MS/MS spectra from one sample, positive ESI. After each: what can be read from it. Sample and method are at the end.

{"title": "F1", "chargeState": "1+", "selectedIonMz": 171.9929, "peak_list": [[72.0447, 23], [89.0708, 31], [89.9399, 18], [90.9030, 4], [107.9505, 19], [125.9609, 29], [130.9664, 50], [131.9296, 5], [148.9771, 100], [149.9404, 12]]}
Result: Likely inorganic or metal-containing ion. Eluted at 9.8 min.

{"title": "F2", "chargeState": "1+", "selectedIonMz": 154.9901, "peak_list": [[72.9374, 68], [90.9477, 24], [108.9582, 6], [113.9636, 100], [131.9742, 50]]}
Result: Likely inorganic or metal-containing ion. Eluted at 9.7 min.

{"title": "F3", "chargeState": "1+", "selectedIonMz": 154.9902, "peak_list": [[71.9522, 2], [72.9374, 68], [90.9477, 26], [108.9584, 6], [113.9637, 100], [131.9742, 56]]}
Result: Likely inorganic or metal-containing ion. Eluted at 9.2 min.

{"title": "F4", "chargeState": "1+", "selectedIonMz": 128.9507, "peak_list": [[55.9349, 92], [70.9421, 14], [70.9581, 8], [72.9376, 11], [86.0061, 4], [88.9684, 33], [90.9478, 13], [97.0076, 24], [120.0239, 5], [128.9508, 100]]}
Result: Likely inorganic or metal-containing ion. Eluted at 9.4 min.

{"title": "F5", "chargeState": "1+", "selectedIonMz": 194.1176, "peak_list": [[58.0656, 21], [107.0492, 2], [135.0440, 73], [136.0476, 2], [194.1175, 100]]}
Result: Tentatively (4-carboxyphenyl)methyl-trimethylazanium, C[N+](C)(C)Cc1ccc(C(=O)O)cc1 or a related isomer (C11H16NO2, [M]+). Eluted at 9.8 min.
Peaks:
- 58.0656: C3H8N+
- 135.0440: C8H7O2+ (C3H9N lost)
- 194.1175: C11H16NO2+ precursor
Structure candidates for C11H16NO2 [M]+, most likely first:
- (4-carboxyphenyl)methyl-trimethylazanium, C[N+](C)(C)Cc1ccc(C(=O)O)cc1 35%
- (3-carboxyphenyl)methyl-trimethylazanium, C[N+](C)(C)Cc1cccc(C(=O)O)c1 6%
- something else 59%

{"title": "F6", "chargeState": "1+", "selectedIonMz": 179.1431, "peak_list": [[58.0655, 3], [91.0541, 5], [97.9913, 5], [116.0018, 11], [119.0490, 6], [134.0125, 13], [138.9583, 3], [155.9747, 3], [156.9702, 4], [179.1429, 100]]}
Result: Tentative composition C12H19O+. Eluted at 9.9 min.

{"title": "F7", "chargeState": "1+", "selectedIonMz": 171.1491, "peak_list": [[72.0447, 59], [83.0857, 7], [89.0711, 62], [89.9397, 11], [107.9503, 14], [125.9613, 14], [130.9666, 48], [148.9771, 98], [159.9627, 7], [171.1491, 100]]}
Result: Tentative composition C9H19N2O+. Eluted at 9.5 min.

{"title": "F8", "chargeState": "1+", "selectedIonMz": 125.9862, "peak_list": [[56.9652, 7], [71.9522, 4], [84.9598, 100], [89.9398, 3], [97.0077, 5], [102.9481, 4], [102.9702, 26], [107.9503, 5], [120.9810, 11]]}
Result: Probably not a sample metabolite as such: calcium adduct ion, CaC3H4NO2+. Eluted at 8.9 min.

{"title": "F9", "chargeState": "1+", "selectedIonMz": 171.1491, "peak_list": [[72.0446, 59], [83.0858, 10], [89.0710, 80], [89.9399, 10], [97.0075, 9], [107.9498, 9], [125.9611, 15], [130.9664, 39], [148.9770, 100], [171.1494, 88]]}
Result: Tentative composition C9H19N2O+. Eluted at 9.0 min.

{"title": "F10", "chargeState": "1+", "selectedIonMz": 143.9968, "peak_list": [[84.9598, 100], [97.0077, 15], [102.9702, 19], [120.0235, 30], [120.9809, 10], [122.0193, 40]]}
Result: Likely inorganic or metal-containing ion. This scan alone may not settle the call. Eluted at 9.7 min.

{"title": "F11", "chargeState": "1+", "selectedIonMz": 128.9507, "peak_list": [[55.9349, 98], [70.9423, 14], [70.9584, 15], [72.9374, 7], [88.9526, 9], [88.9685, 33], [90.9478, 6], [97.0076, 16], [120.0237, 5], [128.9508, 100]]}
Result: Likely inorganic or metal-containing ion. Eluted at 8.9 min.

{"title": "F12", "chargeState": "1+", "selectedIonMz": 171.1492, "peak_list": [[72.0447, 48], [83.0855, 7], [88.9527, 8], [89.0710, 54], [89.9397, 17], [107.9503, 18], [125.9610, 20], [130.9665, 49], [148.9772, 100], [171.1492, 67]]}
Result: Tentative composition C9H19N2O+. Much of the strong signal is not assigned to this ion. Eluted at 10.0 min.

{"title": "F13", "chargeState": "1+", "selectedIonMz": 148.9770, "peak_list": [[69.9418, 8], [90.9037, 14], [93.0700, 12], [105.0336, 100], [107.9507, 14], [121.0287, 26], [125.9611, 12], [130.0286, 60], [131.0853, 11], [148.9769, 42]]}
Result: Likely inorganic or metal-containing ion. This scan alone may not settle the call. Eluted at 10.0 min.

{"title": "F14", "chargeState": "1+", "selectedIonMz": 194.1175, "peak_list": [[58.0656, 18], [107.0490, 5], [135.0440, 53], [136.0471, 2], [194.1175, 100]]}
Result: Tentatively (4-carboxyphenyl)methyl-trimethylazanium, C[N+](C)(C)Cc1ccc(C(=O)O)cc1 or a related isomer (C11H16NO2, [M]+). Eluted at 9.3 min.
Peaks:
- 58.0656: C3H8N+
- 107.0490: C7H7O+ (C4H9NO lost)
- 135.0440: C8H7O2+ (C3H9N lost)
- 194.1175: C11H16NO2+ precursor
Structure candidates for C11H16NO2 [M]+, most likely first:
- (4-carboxyphenyl)methyl-trimethylazanium, C[N+](C)(C)Cc1ccc(C(=O)O)cc1 35%
- (3-carboxyphenyl)methyl-trimethylazanium, C[N+](C)(C)Cc1cccc(C(=O)O)c1 6%
- something else 59%

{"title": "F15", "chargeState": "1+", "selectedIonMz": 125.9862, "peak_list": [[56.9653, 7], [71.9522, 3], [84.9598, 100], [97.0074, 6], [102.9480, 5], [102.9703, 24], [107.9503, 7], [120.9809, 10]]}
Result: Probably not a sample metabolite as such: calcium adduct ion, CaC3H4NO2+. Eluted at 9.7 min.

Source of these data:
Instrument: Q Exactive
Run type: blank
Method: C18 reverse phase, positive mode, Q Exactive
Project: ONR Primary - Stool
